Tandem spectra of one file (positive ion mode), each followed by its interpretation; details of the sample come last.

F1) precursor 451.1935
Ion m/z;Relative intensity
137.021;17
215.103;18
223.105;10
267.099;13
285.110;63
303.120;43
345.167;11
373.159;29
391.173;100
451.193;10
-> Tentative composition C21H32NaO9+. A better scan would help confirm this. RT 1.5 min.
Peaks: m/z 451.193 C21H32NaO9+ precursor; m/z 373.159 C19H26NaO6+ loss of C2H6O3; m/z 303.120 C15H20NaO5+; m/z 285.110 C15H18NaO4+; m/z 215.103 C12H16NaO2+; m/z 137.021 C5H6NaO3+

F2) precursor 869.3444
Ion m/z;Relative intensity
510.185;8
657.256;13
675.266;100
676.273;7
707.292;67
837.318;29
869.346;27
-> Ion C42H53N4O16+, likely [M+H]+ of C42H52N4O16; structure open. Likely class: Tetrapyrroles and derivatives. RT 1.6 min.
Peaks: m/z 869.346 C42H53N4O16+ precursor; m/z 837.318 C41H49N4O15+ loss of CH4O; m/z 510.185 C26H28N3O8+

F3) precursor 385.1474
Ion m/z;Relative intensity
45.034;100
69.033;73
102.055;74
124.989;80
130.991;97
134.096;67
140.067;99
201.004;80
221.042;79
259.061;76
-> Composition C16H26NaO9+; not identified further. Another ion of the same compound would help confirm this. Some main peaks are unassigned, so the spectrum may be mixed. RT 1.4 min.

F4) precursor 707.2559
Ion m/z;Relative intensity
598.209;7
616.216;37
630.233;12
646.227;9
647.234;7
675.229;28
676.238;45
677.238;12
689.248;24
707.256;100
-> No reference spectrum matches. Candidate ion formulas, none certain: C32H40FN4O13+ (100% of fragment height); C38H40N2NaO10+ (100% of fragment height); C35H39N4O12+ (95% of fragment height). The first would be C32H39FN4O13 as [M+H]+. If C32H40FN4O13+: fragments: 689.248 C32H38FN4O12+, 675.229 C31H36FN4O12+, 647.234 C30H36FN4O11+, 598.209 C31H33FNO10+. Mass differences fit CH4O to 675.229, C2H4O2 to 647.234. RT 1.6 min.

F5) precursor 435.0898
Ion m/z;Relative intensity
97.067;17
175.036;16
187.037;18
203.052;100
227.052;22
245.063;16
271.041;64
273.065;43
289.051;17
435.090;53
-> Tentative composition C18H20NaO11+. RT 1.5 min.
Peaks: m/z 435.090 C18H20NaO11+ precursor; m/z 289.051 C9H14NaO9+; m/z 271.041 C9H12NaO8+; m/z 227.052 C8H12NaO6+; m/z 203.052 C6H12NaO6+; m/z 187.037 C9H8NaO3+; m/z 175.036 C8H8NaO3+

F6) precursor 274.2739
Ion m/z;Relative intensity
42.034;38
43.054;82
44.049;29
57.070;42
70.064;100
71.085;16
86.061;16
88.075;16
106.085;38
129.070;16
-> Ion C16H36NO2+, likely [M+H]+ of C16H35NO2; structure open. Likely class: Organonitrogen compounds. RT 1.6 min.
Candidates, with the chance of each: 0.46 Lauryldiethanolamine, CCCCCCCCCCCCN(CCO)CCO as [M+H]+; 0.04 Palmitic acid, CCCCCCCCCCCCCCCC(=O)O as [M+NH4]+; 0.50 something else
Peaks: m/z 106.085 C4H12NO2+; m/z 88.075 C4H10NO+; m/z 86.061 C4H8NO+; m/z 71.085 C5H11+; m/z 70.064 C4H8N+; m/z 57.070 C4H9+; m/z 44.049 C2H6N+; m/z 43.054 C3H7+; m/z 42.034 C2H4N+

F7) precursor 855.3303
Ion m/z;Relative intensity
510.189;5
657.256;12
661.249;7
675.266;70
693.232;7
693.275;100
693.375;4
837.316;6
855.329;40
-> Ion C41H51N4O16+, likely [M+H]+ of C41H50N4O16; structure open. Likely class: Tetrapyrroles and derivatives. A better scan would help confirm this. RT 1.6 min.
Peaks: m/z 855.329 C41H51N4O16+ precursor; m/z 837.316 C41H49N4O15+ loss of H2O; m/z 693.275 C35H41N4O11+; m/z 675.266 C35H39N4O10+

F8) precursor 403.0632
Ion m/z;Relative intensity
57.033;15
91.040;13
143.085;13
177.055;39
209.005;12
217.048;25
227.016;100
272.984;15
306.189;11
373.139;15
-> Ion C17H16NaO10+, likely [M+Na]+ of C17H16O10; structure open. A better scan would help confirm this. RT 1.6 min.
Peaks: m/z 272.984 C7H6NaO10+; m/z 227.016 C7H8NaO7+; m/z 217.048 C12H9O4+; m/z 209.005 C7H6NaO6+; m/z 177.055 C10H9O3+; m/z 143.085 C11H11+; m/z 91.040 C3H7O3+; m/z 57.033 C3H5O+

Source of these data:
Sample origin: Thapsia garganica
Preparation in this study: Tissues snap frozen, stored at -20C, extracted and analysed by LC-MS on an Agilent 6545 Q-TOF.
Project: Thapsia Chemical Defense
Keywords: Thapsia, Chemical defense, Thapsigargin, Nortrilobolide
